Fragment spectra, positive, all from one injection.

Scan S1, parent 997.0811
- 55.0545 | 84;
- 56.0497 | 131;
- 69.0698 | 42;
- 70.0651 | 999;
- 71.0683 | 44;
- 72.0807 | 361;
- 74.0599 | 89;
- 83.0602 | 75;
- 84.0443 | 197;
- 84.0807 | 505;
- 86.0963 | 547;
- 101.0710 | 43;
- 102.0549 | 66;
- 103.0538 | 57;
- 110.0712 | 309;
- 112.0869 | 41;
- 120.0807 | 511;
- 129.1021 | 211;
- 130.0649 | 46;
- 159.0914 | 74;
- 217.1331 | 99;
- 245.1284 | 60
Low-mass fragments fit 159.0914 C10H11N2+, 110.0712 C5H8N3+, 103.0538 C8H7+, 102.0549 C4H8NO2+, 86.0963 C5H12N+, 84.0807 C5H10N+, 84.0443 C4H6NO+, 83.0602 C4H7N2+, 74.0599 C3H8NO+, 72.0807 C4H10N+, 70.0651 C4H8N+, 56.0497 C3H6N+, 55.0545 C4H7+. Often a marker: 110.0712 (histidine immonium), 86.0963 (leucine or isoleucine immonium), 84.0807 (lysine or pipecolate immonium); isomers are possible. No confident formula. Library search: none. Eluted at 302 s.

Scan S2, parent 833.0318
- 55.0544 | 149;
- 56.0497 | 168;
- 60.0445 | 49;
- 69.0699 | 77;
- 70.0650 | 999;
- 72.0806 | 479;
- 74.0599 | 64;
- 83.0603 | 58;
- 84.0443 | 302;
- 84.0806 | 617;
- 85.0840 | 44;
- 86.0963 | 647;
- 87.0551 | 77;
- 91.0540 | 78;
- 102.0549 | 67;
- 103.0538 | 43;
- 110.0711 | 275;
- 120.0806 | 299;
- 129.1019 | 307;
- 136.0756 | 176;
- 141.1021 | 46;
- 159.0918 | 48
Low-mass fragments fit 136.0756 C8H10NO+, 110.0711 C5H8N3+, 102.0549 C4H8NO2+, 91.0540 C7H7+, 87.0551 C3H7N2O+, 86.0963 C5H12N+, 84.0806 C5H10N+, 84.0443 C4H6NO+, 83.0603 C4H7N2+, 74.0599 C3H8NO+, 72.0806 C4H10N+, 70.0650 C4H8N+, 69.0699 C5H9+, 56.0497 C3H6N+, 55.0544 C4H7+. Often a marker: 136.0756 (tyrosine immonium), 110.0711 (histidine immonium), 86.0963 (leucine or isoleucine immonium); isomers are possible. No confident formula. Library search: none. Eluted at 294 s.

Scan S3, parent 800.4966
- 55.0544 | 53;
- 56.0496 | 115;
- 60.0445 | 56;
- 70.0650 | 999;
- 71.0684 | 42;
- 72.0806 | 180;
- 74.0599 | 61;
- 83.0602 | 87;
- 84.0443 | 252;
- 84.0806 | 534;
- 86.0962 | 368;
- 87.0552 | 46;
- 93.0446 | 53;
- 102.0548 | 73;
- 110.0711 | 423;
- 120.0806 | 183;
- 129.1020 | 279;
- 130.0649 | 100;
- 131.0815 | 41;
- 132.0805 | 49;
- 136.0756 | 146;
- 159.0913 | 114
Low-mass fragments fit 159.0913 C10H11N2+, 136.0756 C8H10NO+, 130.0649 C9H8N+, 110.0711 C5H8N3+, 102.0548 C4H8NO2+, 93.0446 C5H5N2+, 86.0962 C5H12N+, 84.0806 C5H10N+, 84.0443 C4H6NO+, 83.0602 C4H7N2+, 74.0599 C3H8NO+, 72.0806 C4H10N+, 70.0650 C4H8N+, 60.0445 C2H6NO+, 56.0496 C3H6N+, 55.0544 C4H7+. Often a marker: 110.0711 (histidine immonium), 86.0962 (leucine or isoleucine immonium), 84.0806 (lysine or pipecolate immonium); isomers are possible. No confident formula. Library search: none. Eluted at 292 s.

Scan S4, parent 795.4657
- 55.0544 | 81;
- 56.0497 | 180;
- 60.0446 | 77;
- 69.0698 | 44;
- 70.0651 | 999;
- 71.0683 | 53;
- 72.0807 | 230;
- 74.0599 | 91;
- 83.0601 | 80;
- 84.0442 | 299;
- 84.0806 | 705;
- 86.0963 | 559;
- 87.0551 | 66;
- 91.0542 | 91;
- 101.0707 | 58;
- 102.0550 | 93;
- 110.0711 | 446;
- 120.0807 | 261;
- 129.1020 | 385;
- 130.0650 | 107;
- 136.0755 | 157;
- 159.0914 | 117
Low-mass fragments fit 159.0914 C10H11N2+, 136.0755 C8H10NO+, 130.0650 C9H8N+, 110.0711 C5H8N3+, 102.0550 C4H8NO2+, 101.0707 C4H9N2O+, 91.0542 C7H7+, 87.0551 C3H7N2O+, 86.0963 C5H12N+, 84.0806 C5H10N+, 84.0442 C4H6NO+, 83.0601 C4H7N2+, 74.0599 C3H8NO+, 72.0807 C4H10N+, 70.0651 C4H8N+, 60.0446 C2H6NO+, 56.0497 C3H6N+, 55.0544 C4H7+. Often a marker: 136.0755 (tyrosine immonium), 110.0711 (histidine immonium), 86.0963 (leucine or isoleucine immonium); isomers are possible. No confident formula. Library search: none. Eluted at 291 s.

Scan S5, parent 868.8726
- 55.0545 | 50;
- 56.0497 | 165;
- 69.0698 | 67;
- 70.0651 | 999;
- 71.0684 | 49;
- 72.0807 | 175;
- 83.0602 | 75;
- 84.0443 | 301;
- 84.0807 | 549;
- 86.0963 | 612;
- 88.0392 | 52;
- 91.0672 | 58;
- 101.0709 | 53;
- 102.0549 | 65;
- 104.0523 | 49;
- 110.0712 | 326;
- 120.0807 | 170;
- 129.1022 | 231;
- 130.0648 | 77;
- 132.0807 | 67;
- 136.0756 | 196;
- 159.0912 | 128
Low-mass fragments fit 159.0912 C10H11N2+, 136.0756 C8H10NO+, 132.0807 C9H10N+, 130.0648 C9H8N+, 110.0712 C5H8N3+, 102.0549 C4H8NO2+, 101.0709 C4H9N2O+, 88.0392 C3H6NO2+, 86.0963 C5H12N+, 84.0807 C5H10N+, 84.0443 C4H6NO+, 83.0602 C4H7N2+, 72.0807 C4H10N+, 70.0651 C4H8N+, 69.0698 C5H9+, 56.0497 C3H6N+. Often a marker: 136.0756 (tyrosine immonium), 110.0712 (histidine immonium), 86.0963 (leucine or isoleucine immonium); isomers are possible. No confident formula. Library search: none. Eluted at 302 s.

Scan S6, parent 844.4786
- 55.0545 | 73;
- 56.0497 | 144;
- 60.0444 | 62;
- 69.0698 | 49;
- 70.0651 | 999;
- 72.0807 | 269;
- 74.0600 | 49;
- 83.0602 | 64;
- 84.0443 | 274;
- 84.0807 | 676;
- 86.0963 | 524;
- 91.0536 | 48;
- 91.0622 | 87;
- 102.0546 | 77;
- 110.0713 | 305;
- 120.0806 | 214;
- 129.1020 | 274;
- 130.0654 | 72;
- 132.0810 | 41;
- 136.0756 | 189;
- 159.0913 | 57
Low-mass fragments fit 159.0913 C10H11N2+, 136.0756 C8H10NO+, 130.0654 C9H8N+, 110.0713 C5H8N3+, 102.0546 C4H8NO2+, 86.0963 C5H12N+, 84.0807 C5H10N+, 84.0443 C4H6NO+, 83.0602 C4H7N2+, 72.0807 C4H10N+, 70.0651 C4H8N+, 60.0444 C2H6NO+, 56.0497 C3H6N+, 55.0545 C4H7+. Often a marker: 136.0756 (tyrosine immonium), 110.0713 (histidine immonium), 86.0963 (leucine or isoleucine immonium); isomers are possible. No confident formula. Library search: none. Eluted at 293 s.

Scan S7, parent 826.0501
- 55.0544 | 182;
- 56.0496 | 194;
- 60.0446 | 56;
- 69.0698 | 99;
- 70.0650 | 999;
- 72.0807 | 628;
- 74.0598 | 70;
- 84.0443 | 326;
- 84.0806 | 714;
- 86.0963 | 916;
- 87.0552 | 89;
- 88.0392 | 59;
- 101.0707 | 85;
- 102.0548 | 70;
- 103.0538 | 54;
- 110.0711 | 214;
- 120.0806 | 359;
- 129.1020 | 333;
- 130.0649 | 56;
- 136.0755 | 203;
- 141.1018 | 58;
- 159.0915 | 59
Low-mass fragments fit 159.0915 C10H11N2+, 141.1018 C7H13N2O+, 136.0755 C8H10NO+, 130.0649 C9H8N+, 110.0711 C5H8N3+, 103.0538 C8H7+, 102.0548 C4H8NO2+, 101.0707 C4H9N2O+, 88.0392 C3H6NO2+, 87.0552 C3H7N2O+, 86.0963 C5H12N+, 84.0806 C5H10N+, 84.0443 C4H6NO+, 74.0598 C3H8NO+, 72.0807 C4H10N+, 70.0650 C4H8N+, 69.0698 C5H9+, 60.0446 C2H6NO+, 56.0496 C3H6N+, 55.0544 C4H7+. Often a marker: 136.0755 (tyrosine immonium), 110.0711 (histidine immonium), 86.0963 (leucine or isoleucine immonium); isomers are possible. No confident formula. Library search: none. Eluted at 293 s.

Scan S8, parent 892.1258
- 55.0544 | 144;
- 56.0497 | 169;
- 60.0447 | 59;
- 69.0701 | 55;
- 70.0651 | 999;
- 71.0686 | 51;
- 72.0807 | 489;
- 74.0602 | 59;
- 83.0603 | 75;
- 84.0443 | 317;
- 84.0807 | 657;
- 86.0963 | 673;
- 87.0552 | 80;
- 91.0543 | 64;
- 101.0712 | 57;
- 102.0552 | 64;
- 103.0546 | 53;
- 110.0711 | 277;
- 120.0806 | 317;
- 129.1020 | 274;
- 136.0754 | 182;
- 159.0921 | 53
Low-mass fragments fit 159.0921 C10H11N2+, 136.0754 C8H10NO+, 110.0711 C5H8N3+, 103.0546 C8H7+, 102.0552 C4H8NO2+, 101.0712 C4H9N2O+, 91.0543 C7H7+, 87.0552 C3H7N2O+, 86.0963 C5H12N+, 84.0807 C5H10N+, 84.0443 C4H6NO+, 83.0603 C4H7N2+, 74.0602 C3H8NO+, 72.0807 C4H10N+, 70.0651 C4H8N+, 69.0701 C5H9+, 60.0447 C2H6NO+, 56.0497 C3H6N+, 55.0544 C4H7+. Often a marker: 136.0754 (tyrosine immonium), 110.0711 (histidine immonium), 86.0963 (leucine or isoleucine immonium); isomers are possible. No confident formula. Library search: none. Eluted at 298 s.

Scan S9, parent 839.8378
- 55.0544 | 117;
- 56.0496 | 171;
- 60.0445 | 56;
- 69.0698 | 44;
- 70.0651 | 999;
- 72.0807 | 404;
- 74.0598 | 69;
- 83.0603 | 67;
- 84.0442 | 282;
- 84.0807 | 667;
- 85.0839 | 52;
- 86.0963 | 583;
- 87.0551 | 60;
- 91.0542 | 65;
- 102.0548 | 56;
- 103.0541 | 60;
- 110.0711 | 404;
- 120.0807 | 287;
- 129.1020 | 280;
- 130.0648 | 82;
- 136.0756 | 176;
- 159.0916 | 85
Low-mass fragments fit 159.0916 C10H11N2+, 136.0756 C8H10NO+, 130.0648 C9H8N+, 110.0711 C5H8N3+, 103.0541 C8H7+, 102.0548 C4H8NO2+, 91.0542 C7H7+, 87.0551 C3H7N2O+, 86.0963 C5H12N+, 84.0807 C5H10N+, 84.0442 C4H6NO+, 83.0603 C4H7N2+, 74.0598 C3H8NO+, 72.0807 C4H10N+, 70.0651 C4H8N+, 60.0445 C2H6NO+, 56.0496 C3H6N+, 55.0544 C4H7+. Often a marker: 136.0756 (tyrosine immonium), 110.0711 (histidine immonium), 86.0963 (leucine or isoleucine immonium); isomers are possible. No confident formula. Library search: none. Eluted at 295 s.

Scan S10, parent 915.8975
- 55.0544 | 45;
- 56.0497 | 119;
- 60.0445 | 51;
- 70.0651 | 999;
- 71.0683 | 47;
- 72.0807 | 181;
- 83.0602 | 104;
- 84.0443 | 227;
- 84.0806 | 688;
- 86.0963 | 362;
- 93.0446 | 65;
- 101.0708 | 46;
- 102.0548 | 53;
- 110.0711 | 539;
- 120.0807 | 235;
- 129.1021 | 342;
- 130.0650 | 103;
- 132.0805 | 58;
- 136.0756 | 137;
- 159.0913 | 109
Low-mass fragments fit 159.0913 C10H11N2+, 136.0756 C8H10NO+, 132.0805 C9H10N+, 130.0650 C9H8N+, 110.0711 C5H8N3+, 102.0548 C4H8NO2+, 93.0446 C5H5N2+, 86.0963 C5H12N+, 84.0806 C5H10N+, 84.0443 C4H6NO+, 83.0602 C4H7N2+, 72.0807 C4H10N+, 70.0651 C4H8N+, 60.0445 C2H6NO+, 56.0497 C3H6N+. Often a marker: 110.0711 (histidine immonium), 86.0963 (leucine or isoleucine immonium), 84.0806 (lysine or pipecolate immonium); isomers are possible. No confident formula. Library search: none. Eluted at 291 s.

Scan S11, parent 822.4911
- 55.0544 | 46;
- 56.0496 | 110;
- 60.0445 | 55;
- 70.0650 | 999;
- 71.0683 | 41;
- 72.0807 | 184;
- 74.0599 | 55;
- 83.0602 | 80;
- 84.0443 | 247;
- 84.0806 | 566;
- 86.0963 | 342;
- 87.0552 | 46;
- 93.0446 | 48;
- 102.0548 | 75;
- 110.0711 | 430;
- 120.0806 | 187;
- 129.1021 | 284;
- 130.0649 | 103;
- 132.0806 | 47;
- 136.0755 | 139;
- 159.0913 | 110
Low-mass fragments fit 159.0913 C10H11N2+, 136.0755 C8H10NO+, 130.0649 C9H8N+, 110.0711 C5H8N3+, 102.0548 C4H8NO2+, 86.0963 C5H12N+, 84.0806 C5H10N+, 84.0443 C4H6NO+, 83.0602 C4H7N2+, 74.0599 C3H8NO+, 72.0807 C4H10N+, 70.0650 C4H8N+, 60.0445 C2H6NO+, 56.0496 C3H6N+. Often a marker: 110.0711 (histidine immonium), 86.0963 (leucine or isoleucine immonium), 84.0806 (lysine or pipecolate immonium); isomers are possible. No confident formula. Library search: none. Eluted at 292 s.

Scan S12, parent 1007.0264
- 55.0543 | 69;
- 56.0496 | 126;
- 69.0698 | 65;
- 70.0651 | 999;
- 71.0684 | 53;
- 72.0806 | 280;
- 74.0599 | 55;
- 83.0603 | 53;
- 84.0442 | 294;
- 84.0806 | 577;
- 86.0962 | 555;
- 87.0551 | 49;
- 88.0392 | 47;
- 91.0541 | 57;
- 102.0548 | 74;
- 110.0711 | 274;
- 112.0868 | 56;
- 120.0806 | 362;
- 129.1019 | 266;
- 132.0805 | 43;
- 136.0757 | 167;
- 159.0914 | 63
Low-mass fragments fit 159.0914 C10H11N2+, 136.0757 C8H10NO+, 112.0868 C5H10N3+, 110.0711 C5H8N3+, 102.0548 C4H8NO2+, 91.0541 C7H7+, 86.0962 C5H12N+, 84.0806 C5H10N+, 84.0442 C4H6NO+, 83.0603 C4H7N2+, 74.0599 C3H8NO+, 72.0806 C4H10N+, 70.0651 C4H8N+, 69.0698 C5H9+, 56.0496 C3H6N+, 55.0543 C4H7+. Often a marker: 136.0757 (tyrosine immonium), 110.0711 (histidine immonium), 86.0962 (leucine or isoleucine immonium); isomers are possible. No confident formula. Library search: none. Eluted at 297 s.

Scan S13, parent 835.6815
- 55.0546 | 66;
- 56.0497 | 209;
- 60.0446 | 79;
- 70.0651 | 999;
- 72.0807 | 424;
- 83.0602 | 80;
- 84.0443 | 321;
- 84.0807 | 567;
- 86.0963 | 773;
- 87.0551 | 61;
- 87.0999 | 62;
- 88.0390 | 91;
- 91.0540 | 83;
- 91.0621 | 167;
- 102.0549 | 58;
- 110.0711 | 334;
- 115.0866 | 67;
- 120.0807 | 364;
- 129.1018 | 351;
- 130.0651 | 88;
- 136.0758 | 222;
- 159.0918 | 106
Low-mass fragments fit 159.0918 C10H11N2+, 136.0758 C8H10NO+, 130.0651 C9H8N+, 115.0866 C5H11N2O+, 110.0711 C5H8N3+, 102.0549 C4H8NO2+, 91.0540 C7H7+, 88.0390 C3H6NO2+, 87.0551 C3H7N2O+, 86.0963 C5H12N+, 84.0807 C5H10N+, 84.0443 C4H6NO+, 83.0602 C4H7N2+, 72.0807 C4H10N+, 70.0651 C4H8N+, 60.0446 C2H6NO+, 56.0497 C3H6N+, 55.0546 C4H7+. Often a marker: 136.0758 (tyrosine immonium), 110.0711 (histidine immonium), 86.0963 (leucine or isoleucine immonium); isomers are possible. No confident formula. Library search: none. Eluted at 302 s.

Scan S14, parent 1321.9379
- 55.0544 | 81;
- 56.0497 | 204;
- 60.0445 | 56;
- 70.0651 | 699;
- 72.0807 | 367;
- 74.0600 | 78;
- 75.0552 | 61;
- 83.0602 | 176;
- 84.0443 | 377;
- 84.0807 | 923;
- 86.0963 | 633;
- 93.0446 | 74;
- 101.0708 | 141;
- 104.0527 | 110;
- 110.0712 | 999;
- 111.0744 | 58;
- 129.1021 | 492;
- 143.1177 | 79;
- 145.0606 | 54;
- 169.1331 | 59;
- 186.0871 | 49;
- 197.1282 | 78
Low-mass fragments fit 169.1331 C9H17N2O+, 145.0606 C5H9N2O3+, 143.1177 C7H15N2O+, 110.0712 C5H8N3+, 101.0708 C4H9N2O+, 93.0446 C5H5N2+, 86.0963 C5H12N+, 84.0807 C5H10N+, 84.0443 C4H6NO+, 83.0602 C4H7N2+, 75.0552 C2H7N2O+, 74.0600 C3H8NO+, 72.0807 C4H10N+, 70.0651 C4H8N+, 60.0445 C2H6NO+, 56.0497 C3H6N+, 55.0544 C4H7+. Often a marker: 110.0712 (histidine immonium), 86.0963 (leucine or isoleucine immonium), 84.0807 (lysine or pipecolate immonium); isomers are possible. No confident formula. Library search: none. Eluted at 248 s.

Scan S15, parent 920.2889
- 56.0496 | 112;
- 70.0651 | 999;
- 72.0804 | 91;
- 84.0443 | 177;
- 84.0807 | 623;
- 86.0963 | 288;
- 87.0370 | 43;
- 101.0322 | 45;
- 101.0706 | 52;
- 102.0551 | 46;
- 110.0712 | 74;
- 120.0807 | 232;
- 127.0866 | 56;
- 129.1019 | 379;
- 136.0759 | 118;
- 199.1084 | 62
Low-mass fragments fit 136.0759 C8H10NO+, 127.0866 C6H11N2O+, 110.0712 C5H8N3+, 101.0706 C4H9N2O+, 86.0963 C5H12N+, 84.0807 C5H10N+, 84.0443 C4H6NO+, 72.0804 C4H10N+, 70.0651 C4H8N+, 56.0496 C3H6N+. Often a marker: 86.0963 (leucine or isoleucine immonium), 84.0807 (lysine or pipecolate immonium), 84.0443 (glutamate or glutamine fragment); isomers are possible. No confident formula. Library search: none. Eluted at 270 s.

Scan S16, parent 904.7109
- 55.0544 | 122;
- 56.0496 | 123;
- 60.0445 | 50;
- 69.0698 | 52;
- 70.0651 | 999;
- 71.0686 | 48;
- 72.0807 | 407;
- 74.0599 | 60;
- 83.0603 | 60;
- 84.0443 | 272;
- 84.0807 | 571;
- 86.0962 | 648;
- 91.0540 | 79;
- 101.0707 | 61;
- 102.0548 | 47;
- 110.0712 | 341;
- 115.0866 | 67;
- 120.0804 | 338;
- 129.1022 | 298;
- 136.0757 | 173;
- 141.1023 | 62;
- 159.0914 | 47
Low-mass fragments fit 141.1023 C7H13N2O+, 136.0757 C8H10NO+, 115.0866 C5H11N2O+, 110.0712 C5H8N3+, 101.0707 C4H9N2O+, 91.0540 C7H7+, 86.0962 C5H12N+, 84.0807 C5H10N+, 84.0443 C4H6NO+, 83.0603 C4H7N2+, 74.0599 C3H8NO+, 72.0807 C4H10N+, 70.0651 C4H8N+, 69.0698 C5H9+, 56.0496 C3H6N+, 55.0544 C4H7+. Often a marker: 136.0757 (tyrosine immonium), 110.0712 (histidine immonium), 86.0962 (leucine or isoleucine immonium); isomers are possible. No confident formula. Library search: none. Eluted at 295 s.

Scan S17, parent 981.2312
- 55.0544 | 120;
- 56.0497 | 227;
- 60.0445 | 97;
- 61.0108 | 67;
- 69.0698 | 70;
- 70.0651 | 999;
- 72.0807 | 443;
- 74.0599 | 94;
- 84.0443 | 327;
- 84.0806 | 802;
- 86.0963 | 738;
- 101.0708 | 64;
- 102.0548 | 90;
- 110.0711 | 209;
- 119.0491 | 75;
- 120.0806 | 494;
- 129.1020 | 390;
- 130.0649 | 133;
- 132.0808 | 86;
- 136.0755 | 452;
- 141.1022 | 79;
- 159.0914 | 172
Low-mass fragments fit 159.0914 C10H11N2+, 141.1022 C7H13N2O+, 136.0755 C8H10NO+, 132.0808 C9H10N+, 130.0649 C9H8N+, 110.0711 C5H8N3+, 102.0548 C4H8NO2+, 101.0708 C4H9N2O+, 86.0963 C5H12N+, 84.0806 C5H10N+, 84.0443 C4H6NO+, 74.0599 C3H8NO+, 72.0807 C4H10N+, 70.0651 C4H8N+, 69.0698 C5H9+, 60.0445 C2H6NO+, 56.0497 C3H6N+, 55.0544 C4H7+. Often a marker: 159.0914 (tryptophan immonium), 136.0755 (tyrosine immonium), 110.0711 (histidine immonium); isomers are possible. No confident formula. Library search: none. Eluted at 297 s.

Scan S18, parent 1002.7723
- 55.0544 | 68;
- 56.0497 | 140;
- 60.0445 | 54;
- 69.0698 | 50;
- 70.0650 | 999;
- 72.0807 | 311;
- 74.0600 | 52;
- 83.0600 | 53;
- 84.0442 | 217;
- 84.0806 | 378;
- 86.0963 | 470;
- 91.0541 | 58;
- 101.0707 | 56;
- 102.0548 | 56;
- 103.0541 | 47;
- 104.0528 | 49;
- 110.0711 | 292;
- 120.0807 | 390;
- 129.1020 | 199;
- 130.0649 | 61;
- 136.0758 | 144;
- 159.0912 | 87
Low-mass fragments fit 159.0912 C10H11N2+, 136.0758 C8H10NO+, 130.0649 C9H8N+, 110.0711 C5H8N3+, 102.0548 C4H8NO2+, 101.0707 C4H9N2O+, 91.0541 C7H7+, 86.0963 C5H12N+, 84.0806 C5H10N+, 84.0442 C4H6NO+, 83.0600 C4H7N2+, 74.0600 C3H8NO+, 72.0807 C4H10N+, 70.0650 C4H8N+, 69.0698 C5H9+, 60.0445 C2H6NO+, 56.0497 C3H6N+, 55.0544 C4H7+. Often a marker: 110.0711 (histidine immonium), 86.0963 (leucine or isoleucine immonium), 84.0806 (lysine or pipecolate immonium); isomers are possible. No confident formula. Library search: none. Eluted at 299 s.

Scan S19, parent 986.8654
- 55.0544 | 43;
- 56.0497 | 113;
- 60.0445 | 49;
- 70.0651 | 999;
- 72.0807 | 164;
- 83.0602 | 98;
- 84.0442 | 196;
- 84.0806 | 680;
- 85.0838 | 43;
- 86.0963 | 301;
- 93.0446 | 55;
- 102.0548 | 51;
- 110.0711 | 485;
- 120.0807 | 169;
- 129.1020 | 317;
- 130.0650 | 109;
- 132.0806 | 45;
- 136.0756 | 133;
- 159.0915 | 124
Low-mass fragments fit 159.0915 C10H11N2+, 136.0756 C8H10NO+, 130.0650 C9H8N+, 110.0711 C5H8N3+, 102.0548 C4H8NO2+, 93.0446 C5H5N2+, 86.0963 C5H12N+, 84.0806 C5H10N+, 84.0442 C4H6NO+, 83.0602 C4H7N2+, 72.0807 C4H10N+, 70.0651 C4H8N+, 56.0497 C3H6N+. Often a marker: 110.0711 (histidine immonium), 86.0963 (leucine or isoleucine immonium), 84.0806 (lysine or pipecolate immonium); isomers are possible. No confident formula. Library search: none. Eluted at 290 s.

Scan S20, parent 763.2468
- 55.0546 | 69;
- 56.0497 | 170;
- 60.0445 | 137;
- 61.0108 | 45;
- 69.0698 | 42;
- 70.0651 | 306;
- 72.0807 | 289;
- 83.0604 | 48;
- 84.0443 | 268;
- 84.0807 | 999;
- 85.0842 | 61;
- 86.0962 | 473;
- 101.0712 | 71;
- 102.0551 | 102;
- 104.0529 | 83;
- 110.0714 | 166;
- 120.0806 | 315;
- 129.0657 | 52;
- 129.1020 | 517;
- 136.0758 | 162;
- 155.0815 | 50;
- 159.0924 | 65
Low-mass fragments fit 136.0758 C8H10NO+, 129.0657 C5H9N2O2+, 110.0714 C5H8N3+, 102.0551 C4H8NO2+, 101.0712 C4H9N2O+, 86.0962 C5H12N+, 84.0807 C5H10N+, 84.0443 C4H6NO+, 72.0807 C4H10N+, 70.0651 C4H8N+, 60.0445 C2H6NO+, 56.0497 C3H6N+, 55.0546 C4H7+. Often a marker: 136.0758 (tyrosine immonium), 110.0714 (histidine immonium), 86.0962 (leucine or isoleucine immonium); isomers are possible. No confident formula. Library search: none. Eluted at 271 s.

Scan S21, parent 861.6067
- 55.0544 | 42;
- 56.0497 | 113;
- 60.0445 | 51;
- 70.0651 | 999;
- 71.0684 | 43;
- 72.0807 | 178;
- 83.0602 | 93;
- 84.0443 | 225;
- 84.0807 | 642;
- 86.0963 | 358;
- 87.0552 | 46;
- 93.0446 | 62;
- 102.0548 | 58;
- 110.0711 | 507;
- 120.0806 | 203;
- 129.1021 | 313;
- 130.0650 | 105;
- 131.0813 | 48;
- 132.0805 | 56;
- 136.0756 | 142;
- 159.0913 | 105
Low-mass fragments fit 159.0913 C10H11N2+, 136.0756 C8H10NO+, 132.0805 C9H10N+, 130.0650 C9H8N+, 110.0711 C5H8N3+, 102.0548 C4H8NO2+, 93.0446 C5H5N2+, 86.0963 C5H12N+, 84.0807 C5H10N+, 84.0443 C4H6NO+, 83.0602 C4H7N2+, 72.0807 C4H10N+, 70.0651 C4H8N+, 60.0445 C2H6NO+, 56.0497 C3H6N+. Often a marker: 110.0711 (histidine immonium), 86.0963 (leucine or isoleucine immonium), 84.0807 (lysine or pipecolate immonium); isomers are possible. No confident formula. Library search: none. Eluted at 292 s.

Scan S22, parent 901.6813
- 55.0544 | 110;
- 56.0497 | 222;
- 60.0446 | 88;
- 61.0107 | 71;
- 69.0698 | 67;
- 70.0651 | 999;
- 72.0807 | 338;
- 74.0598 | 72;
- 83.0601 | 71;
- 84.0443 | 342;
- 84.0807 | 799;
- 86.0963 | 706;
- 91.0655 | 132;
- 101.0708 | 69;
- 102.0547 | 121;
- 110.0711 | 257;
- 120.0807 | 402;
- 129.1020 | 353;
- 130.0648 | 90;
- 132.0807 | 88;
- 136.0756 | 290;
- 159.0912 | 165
Low-mass fragments fit 159.0912 C10H11N2+, 136.0756 C8H10NO+, 132.0807 C9H10N+, 130.0648 C9H8N+, 110.0711 C5H8N3+, 102.0547 C4H8NO2+, 101.0708 C4H9N2O+, 86.0963 C5H12N+, 84.0807 C5H10N+, 84.0443 C4H6NO+, 83.0601 C4H7N2+, 74.0598 C3H8NO+, 72.0807 C4H10N+, 70.0651 C4H8N+, 69.0698 C5H9+, 60.0446 C2H6NO+, 56.0497 C3H6N+, 55.0544 C4H7+. Often a marker: 159.0912 (tryptophan immonium), 136.0756 (tyrosine immonium), 110.0711 (histidine immonium); isomers are possible. No confident formula. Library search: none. Eluted at 302 s.

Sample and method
Sample origin: Mus musculus
MS platform: Q Exactive
Material: liver
Extract: 70% methanol
Genotype: Baat knockout
Data set: BAAT knockout mouse metabolome
